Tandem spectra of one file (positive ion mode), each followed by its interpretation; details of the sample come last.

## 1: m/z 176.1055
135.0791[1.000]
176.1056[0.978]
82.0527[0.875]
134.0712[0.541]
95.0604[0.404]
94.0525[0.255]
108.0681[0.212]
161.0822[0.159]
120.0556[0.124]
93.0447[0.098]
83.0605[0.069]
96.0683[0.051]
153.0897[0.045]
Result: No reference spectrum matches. Formula: undetermined. Eluted at 2 s.

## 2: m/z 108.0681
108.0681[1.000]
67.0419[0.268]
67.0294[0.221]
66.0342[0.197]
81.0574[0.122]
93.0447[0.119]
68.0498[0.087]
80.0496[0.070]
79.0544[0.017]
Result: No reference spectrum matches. Formula: undetermined. Precursor loses HCN to 81.0574. Eluted at 3 s.

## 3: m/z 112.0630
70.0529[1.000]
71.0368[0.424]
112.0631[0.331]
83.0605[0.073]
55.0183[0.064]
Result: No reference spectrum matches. Formula: undetermined. Precursor loses C2H2O to 70.0529. Eluted at 4 s.

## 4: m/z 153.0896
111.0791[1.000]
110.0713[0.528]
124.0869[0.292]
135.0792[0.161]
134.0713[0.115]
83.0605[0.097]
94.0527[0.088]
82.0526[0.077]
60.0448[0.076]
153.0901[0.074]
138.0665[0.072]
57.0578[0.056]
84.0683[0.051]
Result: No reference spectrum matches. Formula: undetermined. Precursor loses H2O to 135.0792, C2H2O to 111.0791. Eluted at 5 s.

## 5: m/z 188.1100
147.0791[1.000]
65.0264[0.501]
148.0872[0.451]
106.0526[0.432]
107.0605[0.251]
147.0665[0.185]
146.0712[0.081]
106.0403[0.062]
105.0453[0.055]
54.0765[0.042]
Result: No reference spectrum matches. Formula: undetermined. Eluted at 6 s.

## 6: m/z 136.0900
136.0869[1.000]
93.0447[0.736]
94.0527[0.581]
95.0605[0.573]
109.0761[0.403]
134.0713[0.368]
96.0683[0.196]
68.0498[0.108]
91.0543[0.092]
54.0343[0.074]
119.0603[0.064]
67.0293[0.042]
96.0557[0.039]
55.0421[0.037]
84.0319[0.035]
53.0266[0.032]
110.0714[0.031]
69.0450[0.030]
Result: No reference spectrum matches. Formula: undetermined. Eluted at 7 s.

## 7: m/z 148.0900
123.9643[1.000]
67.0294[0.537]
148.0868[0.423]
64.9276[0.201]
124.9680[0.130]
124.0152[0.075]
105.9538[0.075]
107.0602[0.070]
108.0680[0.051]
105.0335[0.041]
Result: Reads as inorganic or metal-containing ion. Estimated probability 0.80. Eluted at 9 s.

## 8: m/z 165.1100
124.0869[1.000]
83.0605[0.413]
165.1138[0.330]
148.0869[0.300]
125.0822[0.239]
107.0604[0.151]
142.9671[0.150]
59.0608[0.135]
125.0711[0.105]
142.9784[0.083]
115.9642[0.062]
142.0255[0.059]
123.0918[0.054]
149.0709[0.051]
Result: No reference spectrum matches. Formula: undetermined. Eluted at 9 s.

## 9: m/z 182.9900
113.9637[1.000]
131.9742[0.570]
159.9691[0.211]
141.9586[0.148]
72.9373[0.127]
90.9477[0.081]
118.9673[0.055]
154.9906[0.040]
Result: Reads as inorganic or metal-containing ion. Estimated probability 0.80. Eluted at 10 s.

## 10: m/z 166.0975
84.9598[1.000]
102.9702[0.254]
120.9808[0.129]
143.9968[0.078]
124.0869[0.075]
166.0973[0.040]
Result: Ion formula C8H12N3O+; adduct and structure open. Another ion of the same compound would help confirm this. Much of the strong signal is not assigned to this ion. Eluted at 11 s.

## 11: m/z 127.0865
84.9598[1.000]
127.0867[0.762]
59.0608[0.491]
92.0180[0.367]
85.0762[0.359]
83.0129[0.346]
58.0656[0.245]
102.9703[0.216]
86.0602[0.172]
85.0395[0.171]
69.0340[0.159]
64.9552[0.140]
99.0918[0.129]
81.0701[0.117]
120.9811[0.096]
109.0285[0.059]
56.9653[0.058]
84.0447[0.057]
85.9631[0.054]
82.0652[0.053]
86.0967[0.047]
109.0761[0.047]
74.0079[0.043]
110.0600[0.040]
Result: Ion C6H11N2O+, likely [M+H]+ of C6H10N2O; structure open. Eluted at 11 s.

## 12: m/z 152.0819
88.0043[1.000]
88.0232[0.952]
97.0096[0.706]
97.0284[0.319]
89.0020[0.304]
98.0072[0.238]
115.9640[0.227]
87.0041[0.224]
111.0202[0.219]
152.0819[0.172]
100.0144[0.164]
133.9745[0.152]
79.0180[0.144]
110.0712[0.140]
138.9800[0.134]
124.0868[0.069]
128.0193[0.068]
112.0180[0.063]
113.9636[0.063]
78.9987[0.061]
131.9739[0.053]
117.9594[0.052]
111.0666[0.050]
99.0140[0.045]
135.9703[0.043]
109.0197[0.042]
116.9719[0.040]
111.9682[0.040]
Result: Tentative composition C7H10N3O+. Much of the strong signal is not assigned to this ion. Eluted at 12 s.

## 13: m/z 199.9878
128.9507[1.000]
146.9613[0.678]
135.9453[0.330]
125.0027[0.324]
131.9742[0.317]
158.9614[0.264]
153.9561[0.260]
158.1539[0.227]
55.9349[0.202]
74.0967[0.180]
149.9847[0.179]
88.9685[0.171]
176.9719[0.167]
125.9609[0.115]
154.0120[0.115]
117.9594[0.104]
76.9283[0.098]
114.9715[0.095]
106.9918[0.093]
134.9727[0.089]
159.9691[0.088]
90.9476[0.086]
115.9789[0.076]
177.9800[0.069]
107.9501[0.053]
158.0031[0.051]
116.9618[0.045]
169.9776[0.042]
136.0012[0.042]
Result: Reads as inorganic or metal-containing ion. Estimated probability 0.80. Eluted at 12 s.

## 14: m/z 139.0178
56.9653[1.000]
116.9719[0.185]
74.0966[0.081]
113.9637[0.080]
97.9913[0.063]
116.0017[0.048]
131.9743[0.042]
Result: Reads as inorganic or metal-containing ion. Estimated probability 0.80. Eluted at 12 s.

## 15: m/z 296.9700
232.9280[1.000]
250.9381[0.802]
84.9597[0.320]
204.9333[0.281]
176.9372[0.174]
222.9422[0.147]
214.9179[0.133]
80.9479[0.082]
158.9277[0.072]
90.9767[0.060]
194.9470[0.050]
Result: Reads as inorganic or metal-containing ion. Estimated probability 0.80. Eluted at 13 s.

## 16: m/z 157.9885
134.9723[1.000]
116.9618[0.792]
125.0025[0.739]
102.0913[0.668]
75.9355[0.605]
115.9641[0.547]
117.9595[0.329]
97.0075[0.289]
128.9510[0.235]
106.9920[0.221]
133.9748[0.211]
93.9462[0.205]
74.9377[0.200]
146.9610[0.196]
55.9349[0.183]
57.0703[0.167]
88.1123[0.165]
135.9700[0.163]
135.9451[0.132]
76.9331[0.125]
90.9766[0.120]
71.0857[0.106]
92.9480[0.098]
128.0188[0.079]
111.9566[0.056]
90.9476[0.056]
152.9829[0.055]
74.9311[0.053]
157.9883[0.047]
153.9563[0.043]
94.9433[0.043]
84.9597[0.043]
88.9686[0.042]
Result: Reads as inorganic or metal-containing ion. Estimated probability 0.80. Eluted at 13 s.

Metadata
Instrument: Q Exactive
Sample: run type: blank; method: C18 RP-UHPLC positive mode, Q Exactive
Study: SEED Grants - - Urine
Repository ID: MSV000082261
